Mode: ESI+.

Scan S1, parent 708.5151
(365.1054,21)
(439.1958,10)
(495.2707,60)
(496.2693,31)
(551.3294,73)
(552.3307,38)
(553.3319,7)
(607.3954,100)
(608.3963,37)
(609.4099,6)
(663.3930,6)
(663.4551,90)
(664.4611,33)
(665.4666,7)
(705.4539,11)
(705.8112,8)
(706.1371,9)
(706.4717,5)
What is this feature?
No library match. Tentative formulas, best first: C37H75NO9P+ (81% of fragment height). Precursor loses C2H7N to 663.4551. Elutes at 11.9 min.

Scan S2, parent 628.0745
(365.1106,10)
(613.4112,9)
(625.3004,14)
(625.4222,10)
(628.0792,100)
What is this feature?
Likely inorganic or metal-containing ion. A better scan would help confirm this. Confidence 0.78. Elutes at 11.3 min.

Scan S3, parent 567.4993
(95.0862,5) "C7H11+"
(121.1026,5) "C9H13+"
(135.1162,5) "C10H15+"
(149.1317,5) "C11H17+"
(219.2129,6) "C16H27+"
(237.2211,8) "C16H29O+"
(239.2366,8) "C16H31O+"
(257.2490,5) "C16H33O2+"
(310.3101,9)
(311.2584,100) "C19H35O3+"
(312.2620,21)
(313.2738,89) "C19H37O3+"
(314.2788,23)
(549.4885,27) "C35H65O4+ (loss of H2O)"
(550.4919,13)
Identity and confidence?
Best ion formula, uncertain: C35H67O5+. Elutes at 10.5 min.

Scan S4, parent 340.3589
(88.0765,14) "C4H10NO+"
(338.3408,4)
(340.3574,100) "precursor"
What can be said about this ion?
Likely formula C22H45NO ([M+H]+, ion C22H46NO+). Confidence 0.93. Elutes at 10.0 min.
Chance of each structure for C22H45NO [M+H]+: 4-octadecylmorpholine, CCCCCCCCCCCCCCCCCCN1CCOCC1 (0.15) | N-octadecylbutanamide, CCCCCCCCCCCCCCCCCCNC(=O)CCC (0.04) | none of these (0.81)

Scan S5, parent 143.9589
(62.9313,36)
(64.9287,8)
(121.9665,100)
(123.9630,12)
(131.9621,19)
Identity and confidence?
Likely inorganic or metal-containing ion. Confidence 0.80. Elutes at 11.7 min.

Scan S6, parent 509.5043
(226.2207,11)
(253.2663,15) "C16H33N2+"
(254.2496,97) "C16H32NO+"
(255.2459,16) "C15H31N2O+"
(271.2779,13)
(272.2819,5)
(281.2932,10) "C18H37N2+"
(282.2790,100) "C18H36NO+"
(283.2852,30)
(299.3048,19) "C18H39N2O+"
(300.3091,4)
(310.3081,10) "C20H40NO+"
(507.3300,13)
(509.5038,7) "precursor"
Which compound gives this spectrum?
Tentatively N-[2-(tetradecanoylamino)ethyl]hexadecanamide, CCCCCCCCCCCCCCCC(=O)NCCNC(=O)CCCCCCCCCCCCC or a related isomer (C32H64N2O2, [M+H]+). Likely class: Fatty Acyls. Confidence 0.50. Elutes at 11.2 min.
Chance of each structure for C32H64N2O2 [M+H]+: N-[2-(tetradecanoylamino)ethyl]hexadecanamide, CCCCCCCCCCCCCCCC(=O)NCCNC(=O)CCCCCCCCCCCCC (0.50) | none of these (0.50)

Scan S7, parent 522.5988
(270.3159,2) "C18H40N+"
(520.5807,2)
(522.5988,100) "precursor"
Which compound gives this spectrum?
Ion formula C36H76N+; adduct and structure open. A better scan would help confirm this. Confidence 0.97. Elutes at 9.9 min.

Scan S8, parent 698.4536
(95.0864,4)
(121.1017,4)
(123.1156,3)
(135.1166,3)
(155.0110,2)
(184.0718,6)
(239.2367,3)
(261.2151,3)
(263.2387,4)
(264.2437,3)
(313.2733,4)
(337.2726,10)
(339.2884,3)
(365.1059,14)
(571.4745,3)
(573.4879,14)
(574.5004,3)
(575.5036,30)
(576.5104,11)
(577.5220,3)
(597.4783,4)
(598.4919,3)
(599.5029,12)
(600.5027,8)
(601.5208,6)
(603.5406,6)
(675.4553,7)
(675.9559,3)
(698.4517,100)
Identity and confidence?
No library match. No formula scored well. Small ions: 121.1017 C9H13+, 95.0864 C7H11+. Elutes at 10.0 min.

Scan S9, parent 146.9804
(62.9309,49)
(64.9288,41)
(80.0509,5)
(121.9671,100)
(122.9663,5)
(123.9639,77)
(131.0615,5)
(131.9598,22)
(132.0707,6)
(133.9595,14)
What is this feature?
Likely inorganic or metal-containing ion. Confidence 0.80. Elutes at 11.5 min.

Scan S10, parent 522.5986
(270.3141,3) "C18H40N+"
(520.5866,2)
(522.5985,100) "precursor"
What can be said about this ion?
Best ion formula, uncertain: C36H76N+. A better scan would help confirm this. Confidence 0.82. Elutes at 10.4 min.

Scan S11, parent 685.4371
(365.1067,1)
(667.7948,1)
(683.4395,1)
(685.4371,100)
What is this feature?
Ion formula C42H63NaO4P+; adduct and structure open. Another ion of the same compound would help confirm this. Elutes at 11.8 min.

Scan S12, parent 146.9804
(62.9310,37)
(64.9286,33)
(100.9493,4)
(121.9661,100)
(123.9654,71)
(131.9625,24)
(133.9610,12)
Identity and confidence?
Likely inorganic or metal-containing ion. Confidence 0.80. Elutes at 10.4 min.

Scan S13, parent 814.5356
(87.0457,3) "C4H7O2+"
(184.0732,30) "C5H15NO4P+"
(533.3224,2)
(591.3761,2)
(791.4947,2)
(814.5361,100) "precursor"
What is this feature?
Ion formula C47H77NO8P+; adduct and structure open. A better scan would help confirm this. Confidence 0.91. Elutes at 10.7 min.

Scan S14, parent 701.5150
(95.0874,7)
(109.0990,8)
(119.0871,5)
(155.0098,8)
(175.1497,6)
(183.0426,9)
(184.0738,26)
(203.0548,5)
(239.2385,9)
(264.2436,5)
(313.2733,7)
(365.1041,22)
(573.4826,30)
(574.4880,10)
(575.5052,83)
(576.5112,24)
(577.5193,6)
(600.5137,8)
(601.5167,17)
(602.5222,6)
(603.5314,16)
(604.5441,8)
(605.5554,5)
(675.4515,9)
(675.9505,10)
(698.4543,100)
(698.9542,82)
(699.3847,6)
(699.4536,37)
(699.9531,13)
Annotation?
Ion formula C39H74O8P+; adduct and structure open. Some main peaks are unassigned, so the spectrum may be mixed. Elutes at 10.0 min.

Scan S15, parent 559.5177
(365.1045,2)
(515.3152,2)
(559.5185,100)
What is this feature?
Ion formula C34H68N2NaO2+; adduct and structure open. Another ion of the same compound would help confirm this. Elutes at 11.9 min.

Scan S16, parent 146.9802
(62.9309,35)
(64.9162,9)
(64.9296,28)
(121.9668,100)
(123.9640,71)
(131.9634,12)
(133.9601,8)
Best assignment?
Likely inorganic or metal-containing ion. Confidence 0.80. Elutes at 10.9 min.

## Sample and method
Source given for the study: food metagenome
Acquired on: maXis
Run details: material: banana; method: dilution 10x
Dataset: GFOP - subsets - Qemistree
Keywords: food, global foodomics
